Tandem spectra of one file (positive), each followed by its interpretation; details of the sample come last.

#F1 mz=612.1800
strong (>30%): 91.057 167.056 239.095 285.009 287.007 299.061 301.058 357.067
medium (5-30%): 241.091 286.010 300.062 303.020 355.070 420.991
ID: Likely siloxane background ion. This scan alone may not settle the call. Retention time: 22.5 min.

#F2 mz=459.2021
strong (>30%): 249.109 [C12H18NaO4+]
medium (5-30%): 109.101 [C8H13+] 127.111 [C8H15O+] 167.103 [C8H16NaO2+] 221.113 255.102 [C11H20NaO3S+]
weak (<5%): 62.003 70.877 76.008 84.089 120.885 290.294 312.252 357.972
ID: Ion C20H36NaO8S+, likely [M+Na]+ of C20H36O8S; structure open. This scan alone may not settle the call. Retention time: 22.5 min.

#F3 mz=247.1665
strong (>30%): 124.087 [C6H10N3+]
medium (5-30%): 165.113 [C8H13N4+ (C4H6N2 lost)]
weak (<5%): 148.086 [C8H10N3+ (C4H9N3 lost)] 189.112
ID: Best ion formula, uncertain: C12H19N6+. Retention time: 22.8 min.

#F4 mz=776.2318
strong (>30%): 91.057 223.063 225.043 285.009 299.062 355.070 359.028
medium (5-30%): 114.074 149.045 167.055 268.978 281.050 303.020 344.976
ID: Likely siloxane background ion. Retention time: 22.8 min.

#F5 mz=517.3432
strong (>30%): 265.062 [C13H14O4P+]
medium (5-30%): 71.085 [C5H11+] 85.101 [C6H13+] 391.203 [C22H32O4P+]
ID: Best ion formula, uncertain: C31H50O4P+. Class: Organic phosphoric acids and derivatives. This scan alone may not settle the call. Retention time: 23.0 min.

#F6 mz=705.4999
strong (>30%): 327.078 [C18H16O4P+] 453.218 [C27H34O4P+]
medium (5-30%): 71.085 [C5H11+] 85.101 [C6H13+] 579.359 [C36H52O4P+]
weak (<5%): 57.070
ID: Best ion formula, uncertain: C45H70O4P+. Class: Organic phosphoric acids and derivatives. Retention time: 23.1 min.
Ranked candidates for C45H69O4P [M+H]+: 9% tris(2-nonylphenyl) phosphate, CCCCCCCCCc1ccccc1OP(=O)(Oc1ccccc1CCCCCCCCC)Oc1ccccc1CCCCCCCCC | 7% tris[2-(7-methyloctyl)phenyl] phosphate, CC(C)CCCCCCc1ccccc1OP(=O)(Oc1ccccc1CCCCCCC(C)C)Oc1ccccc1CCCCCCC(C)C | 7% tris(4-nonylphenyl) phosphate, CCCCCCCCCc1ccc(OP(=O)(Oc2ccc(CCCCCCCCC)cc2)Oc2ccc(CCCCCCCCC)cc2)cc1 | 4% CCCCCCC(C)(C)c1ccc(OP(=O)(Oc2ccc(C(C)(C)CCCCCC)cc2)Oc2ccc(C(C)(C)CCCCCC)cc2)cc1 (in silico) | 73% not listed

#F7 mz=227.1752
strong (>30%): 100.112 [C6H14N+] 209.165 [C12H21N2O+ (H2O lost)] 227.175 [C12H23N2O2+ (precursor)]
medium (5-30%): 61.942 73.009 80.075 95.887 114.091 [C6H12NO+] 133.975 180.907
weak (<5%): 101.870
ID: Ion C12H23N2O2+, likely [M+H]+ of C12H22N2O2; structure open. Retention time: 23.2 min.

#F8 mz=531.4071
strong (>30%): 105.000 [C3H5O2S+]
medium (5-30%): 57.070 [C4H9+] 71.085 [C5H11+] 73.028 [C3H5O2+] 77.005 [C2H5OS+] 85.101 [C6H13+]
weak (<5%): 97.101 123.011 [C3H7O3S+]
ID: Likely CCCCCCCCCCCCOC(=O)CCSCCC(=O)OCCCCCCC(O)CCCCC or a close isomer (C30H58O5S, [M+H]+). Class: Carboxylic acids and derivatives. Retention time: 23.2 min.
Ranked candidates for C30H58O5S [M+H]+: 30% Didodecyl 3,3'-sulphinylbispropionate, CCCCCCCCCCCCOC(=O)CC[S+]([O-])CCC(=O)OCCCCCCCCCCCC | 5% CCCCCCCCCCCCOC(=O)CCSCCC(=O)OCCCCCCC(O)CCCCC | 4% CCCCCCCCCCCCOC(=O)CCSCC(O)C(=O)OCCCCCCCCCCCC | 3% CC(C)CCCCCCCCCOC(=O)CC[S+]([O-])CCC(=O)OCCCCCCCCCC(C)C (in silico) | 3% CCCCCCCCCCCCOC(=O)CCSCCC(=O)OCCCCCCCCCCCCO (in silico) | 55% not listed

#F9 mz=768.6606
strong (>30%): 126.055 [C6H8NO2+] 376.321 [C24H42NO2+]
medium (5-30%): 83.085 [C6H11+] 97.101 [C7H13+] 348.326 [C23H42NO+] 358.311 768.657 [C48H86N3O4+ (precursor)]
weak (<5%): 69.069 111.116 [C8H15+] 124.038 377.321 419.361
ID: Best ion formula, uncertain: C48H86N3O4+. Retention time: 23.3 min.

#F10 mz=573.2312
strong (>30%): 270.986 573.230 [C28H38NaO11+ (precursor)]
medium (5-30%): 345.021 [C14H10NaO9+]
weak (<5%): 119.021 131.139 173.922 175.867 223.837 235.865 251.312
ID: Best ion formula, uncertain: C28H38NaO11+. This scan alone may not settle the call. Retention time: 23.3 min.

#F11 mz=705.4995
strong (>30%): 327.078 [C18H16O4P+] 453.219 [C27H34O4P+]
medium (5-30%): 71.085 [C5H11+] 85.101 [C6H13+] 579.360 [C36H52O4P+]
weak (<5%): 57.070 [C4H9+]
ID: Best ion formula, uncertain: C45H70O4P+. Class: Organic phosphoric acids and derivatives. Retention time: 23.7 min.
Ranked candidates for C45H69O4P [M+H]+: 9% tris(2-nonylphenyl) phosphate, CCCCCCCCCc1ccccc1OP(=O)(Oc1ccccc1CCCCCCCCC)Oc1ccccc1CCCCCCCCC | 7% tris[2-(7-methyloctyl)phenyl] phosphate, CC(C)CCCCCCc1ccccc1OP(=O)(Oc1ccccc1CCCCCCC(C)C)Oc1ccccc1CCCCCCC(C)C | 7% tris(4-nonylphenyl) phosphate, CCCCCCCCCc1ccc(OP(=O)(Oc2ccc(CCCCCCCCC)cc2)Oc2ccc(CCCCCCCCC)cc2)cc1 | 4% CCCCCCC(C)(C)c1ccc(OP(=O)(Oc2ccc(C(C)(C)CCCCCC)cc2)Oc2ccc(C(C)(C)CCCCCC)cc2)cc1 (in silico) | 73% not listed

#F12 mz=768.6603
strong (>30%): 126.055 [C6H8NO2+] 376.320 [C24H42NO2+]
medium (5-30%): 83.085 [C6H11+] 97.101 [C7H13+] 348.326 [C23H42NO+] 358.309 [C24H40NO+] 768.660 [C48H86N3O4+ (precursor)]
weak (<5%): 121.872 273.257 324.252
ID: Best ion formula, uncertain: C48H86N3O4+. Retention time: 23.7 min.

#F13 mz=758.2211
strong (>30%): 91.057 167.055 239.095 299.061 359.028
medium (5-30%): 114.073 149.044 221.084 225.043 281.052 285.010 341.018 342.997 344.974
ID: Likely siloxane background ion. Retention time: 24.0 min.

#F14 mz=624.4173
strong (>30%): 327.078 [C18H16O4P+] 453.218 [C27H34O4P+]
medium (5-30%): 71.085 [C5H11+] 99.920 99.926 111.032 164.959 183.777 198.085 260.826 324.118 579.356
ID: Best ion formula, uncertain: C38H59NO4P+. Another ion of the same compound would help confirm this. Retention time: 24.0 min.

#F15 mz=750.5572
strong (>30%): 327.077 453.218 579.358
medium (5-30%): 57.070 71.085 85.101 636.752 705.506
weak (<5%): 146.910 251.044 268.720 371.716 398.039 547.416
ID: By mass alone: 85.101 C6H13+, 71.085 C5H11+, 57.070 C4H9+. No confident formula. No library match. Retention time: 24.1 min.

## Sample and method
Source given for the study: environmental samples
Acquired on: Q Exactive
Preparation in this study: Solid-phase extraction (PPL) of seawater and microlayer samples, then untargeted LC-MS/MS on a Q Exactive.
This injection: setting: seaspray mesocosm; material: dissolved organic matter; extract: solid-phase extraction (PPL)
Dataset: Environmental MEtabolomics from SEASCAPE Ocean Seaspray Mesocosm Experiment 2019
